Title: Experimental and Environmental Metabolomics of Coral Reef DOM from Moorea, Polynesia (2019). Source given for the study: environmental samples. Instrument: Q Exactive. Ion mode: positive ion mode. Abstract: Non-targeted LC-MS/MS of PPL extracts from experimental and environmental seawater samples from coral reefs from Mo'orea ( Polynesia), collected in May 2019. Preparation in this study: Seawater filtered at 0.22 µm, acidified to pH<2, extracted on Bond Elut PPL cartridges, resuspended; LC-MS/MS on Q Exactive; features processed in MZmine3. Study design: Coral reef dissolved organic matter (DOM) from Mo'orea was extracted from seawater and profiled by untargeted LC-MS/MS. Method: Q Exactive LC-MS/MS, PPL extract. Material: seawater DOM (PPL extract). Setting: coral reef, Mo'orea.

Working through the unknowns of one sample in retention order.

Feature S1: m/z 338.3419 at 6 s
338.3422	100	precursor
97.1014	64	C7H13+
83.0857	52	C6H11+
321.3156	51	C22H41O+
109.1012	46	C8H13+
95.0856	44	C7H11+
135.1170	41	C10H15+
320.9039	40
81.0701	39	C6H9+
303.3050	33	C22H39+
111.1167	32	C8H15+
121.1017	29	C9H13+
107.0861	26	C8H11+
111.0811	26	C7H11O+
149.1333	24	C11H17+
320.1559	23
93.0703	20	C7H9+
97.0654	19	C6H9O+
321.1361	18
163.1491	17	C12H19+
125.0967	17	C8H13O+
123.1173	16	C9H15+
114.0916	16	C6H12NO+
128.1076	15	C7H14NO+
100.0757	15	C5H10NO+
85.1017	15	C6H13+
319.9098	14
303.1593	14
320.1181	14
153.1278	13	C10H17O+
303.1255	12
321.1713	12
145.1012	12
274.1154	11
274.1525	11
302.1450	10
Annotation: Likely the lipid FA 22:1 amide (C22H43NO, [M+H]+). (p = 0.76)

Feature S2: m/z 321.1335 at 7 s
321.1352	100	precursor
303.1598	98
303.1237	78	C17H19O5+
187.1120	64	C13H15O+
275.1285	63	C16H19O4+
257.1541	60
275.1653	59
285.1491	53
215.1073	48	C14H15O2+
159.1172	48	C12H15+
171.1167	47	C13H15+
229.1237	46
257.1178	45	C16H17O3+
173.1329	44	C13H17+
145.1012	42	C11H13+
173.0961	40	C12H13O+
157.1012	40	C12H13+
215.1426	39	C15H19O+
119.0858	38	C9H11+
201.1282	38	C14H17O+
133.1013	38	C10H13+
81.0701	37	C6H9+
261.1091	35
159.0808	35	C11H11O+
243.1380	34	C16H19O2+
229.1590	34
185.1329	32	C14H17+
105.0699	32	C8H9+
205.1229	32	C13H17O2+
131.0860	32	C10H11+
197.1333	31	C15H17+
121.1014	31	C9H13+
199.1120	31	C14H15O+
231.1388	30	C15H19O2+
175.1124	30	C12H15O+
189.0912	30	C12H13O2+
Annotation: Ion C17H21O6+, likely [M+H]+ of C17H20O6; structure open. (p = 0.83)

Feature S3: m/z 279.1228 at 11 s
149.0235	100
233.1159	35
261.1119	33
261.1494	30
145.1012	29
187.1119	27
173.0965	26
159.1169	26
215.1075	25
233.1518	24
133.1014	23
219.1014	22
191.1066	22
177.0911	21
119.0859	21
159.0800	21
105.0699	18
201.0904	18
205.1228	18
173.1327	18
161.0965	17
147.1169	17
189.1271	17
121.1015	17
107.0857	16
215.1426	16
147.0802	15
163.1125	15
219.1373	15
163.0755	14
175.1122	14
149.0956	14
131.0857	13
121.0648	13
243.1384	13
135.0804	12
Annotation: Losses from the precursor: H2O to 261.1119, C2H4O2 to 219.1014, CH2O2 + H2O to 215.1075, C2H2O3 to 205.1228. Fragments with one fitting formula: 173.1327 C13H17+, 163.1125 C11H15O+, 159.1169 C12H15+, 147.1169 C11H15+, 145.1012 C11H13+, 135.0804 C9H11O+, 133.1014 C10H13+, 131.0857 C10H11+, 121.1015 C9H13+, 121.0648 C8H9O+, 119.0859 C9H11+, 107.0857 C8H11+, 105.0699 C8H9+.

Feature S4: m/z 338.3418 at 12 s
338.3421	100	precursor
83.0858	50	C6H11+
97.1015	49	C7H13+
95.0856	44	C7H11+
81.0702	34	C6H9+
135.1170	33	C10H15+
321.3153	31	C22H41O+
109.1014	30	C8H13+
303.3044	30	C22H39+
121.1012	27	C9H13+
149.1321	26	C11H17+
320.9037	25
114.0915	25	C6H12NO+
111.1169	24	C8H15+
97.0650	22	C6H9O+
107.0858	18	C8H11+
321.1332	18
320.1556	17
111.0807	17	C7H11O+
100.0759	14	C5H10NO+
123.1167	14	C9H15+
128.1073	14	C7H14NO+
93.0701	13	C7H9+
303.1227	12
125.0963	12	C8H13O+
274.1516	11
320.1183	11
303.1579	10
119.0857	10	C9H11+
85.1014	10	C6H13+
139.1123	10	C9H15O+
292.1212	9
109.0652	9	C7H9O+
321.1676	9
302.1477	9
86.0604	8	C4H8NO+
Annotation: Ion C22H44NO+, likely [M+H]+ of C22H43NO; structure open. Class: Fatty Acyls. (p = 0.94)

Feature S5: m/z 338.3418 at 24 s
338.3422	100	precursor
83.0857	51	C6H11+
97.1013	48	C7H13+
321.3156	40	C22H41O+
81.0703	32	C6H9+
109.1014	32	C8H13+
121.1014	29	C9H13+
95.0856	27	C7H11+
303.3050	26	C22H39+
320.1547	23
135.1167	22	C10H15+
107.0857	21	C8H11+
321.1339	20
111.1171	20	C8H15+
149.1327	19	C11H17+
320.9030	19
97.0649	19	C6H9O+
93.0702	18	C7H9+
163.1481	18	C12H19+
100.0759	16	C5H10NO+
111.0805	15	C7H11O+
321.1706	13
123.1173	13	C9H15+
114.0917	12	C6H12NO+
320.1168	11
85.1016	11	C6H13+
125.0958	11	C8H13O+
321.0983	10
139.1121	10	C9H15O+
303.1581	10
292.1213	9
275.1647	9
79.0544	9	C6H7+
302.1462	8
86.0604	8	C4H8NO+
320.1911	8
Annotation: Ion C22H44NO+, likely [M+H]+ of C22H43NO; structure open. Class: Fatty Acyls. (p = 0.93)

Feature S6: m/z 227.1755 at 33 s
100.1121	100	C6H14N+
221.9827	71
227.1756	54	precursor
209.1650	29	C12H21N2O+
193.9874	21
220.9815	12
203.9718	11
192.9864	5
165.9922	5
137.9973	5
83.0857	4
175.9766	3
Annotation: Ion C12H23N2O2+, likely [M+H]+ of C12H22N2O2; structure open. This scan alone may not settle the call. (p = 0.77).
Chance of each structure for C12H22N2O2 [M+H]+: 1,8-diazacyclotetradecane-2,7-dione, O=C1CCCCC(=O)NCCCCCCN1, p=0.12 | something else, p=0.88

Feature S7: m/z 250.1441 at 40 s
250.1442	100	precursor
232.0973	5
232.1336	4	C14H18NO2+
190.1226	2	C12H16NO+
232.1524	2
204.1017	2	C12H14NO2+
176.1067	1	C11H14NO+
204.1384	1	C13H18NO+
206.1169	1	C12H16NO2+
138.0551	1	C7H8NO2+
214.1235	1	C14H16NO+
146.0962	1	C10H12N+
126.0550	1	C6H8NO2+
162.0916	1	C10H12NO+
188.1073	1	C12H14NO+
186.1279	1	C13H16N+
160.1122	1	C11H14N+
190.0855	1	C11H12NO2+
192.1020	1	C11H14NO2+
158.0965	1	C11H12N+
164.1075	1	C10H14NO+
222.1110	1
89.0596	1
Annotation: The ion is C14H20NO3+. (p = 0.95)

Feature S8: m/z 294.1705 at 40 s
294.1707	100	precursor
276.1242	3
276.1606	2	C16H22NO3+
234.1487	2	C14H20NO2+
276.0880	1
258.1128	1
150.1278	1	C10H16N+
84.0809	1	C5H10N+
194.1178	1	C11H16NO2+
230.1174	1	C14H16NO2+
234.1125	1	C13H16NO3+
248.1659	1
258.1517	1
262.1282	1
230.1544	1	C15H20NO+
232.1326	1	C14H18NO2+
96.0808	1	C6H10N+
277.1193	1
248.1248	1
94.0652	1	C6H8N+
208.1338	1	C12H18NO2+
85.0286	1	C4H5O2+
216.1389	1	C14H18NO+
108.0809	1	C7H10N+
176.1063	1	C11H14NO+
220.1334	1	C13H18NO2+
250.1416	1
111.0443	1	C6H7O2+
276.1966	1
164.1074	1	C10H14NO+
249.1228	1
204.1020	1	C12H14NO2+
Annotation: The ion is C16H24NO4+. (p = 0.96)
